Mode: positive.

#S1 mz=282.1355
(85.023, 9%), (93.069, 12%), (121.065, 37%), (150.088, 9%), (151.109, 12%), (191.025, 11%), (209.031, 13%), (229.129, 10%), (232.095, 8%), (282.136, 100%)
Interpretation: Best ion formula, uncertain: C14H20NO5+. This scan alone may not settle the call. Retention time: 0.7 min.

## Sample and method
Species: Homo sapiens
MS platform: maXis
Study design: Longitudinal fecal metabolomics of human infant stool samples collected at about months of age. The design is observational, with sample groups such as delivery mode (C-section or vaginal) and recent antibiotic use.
Material: stool
Extract: 90% EtOH
Clinical group: vaginal birth
Treatment: antibiotic use within <1 week
Dataset: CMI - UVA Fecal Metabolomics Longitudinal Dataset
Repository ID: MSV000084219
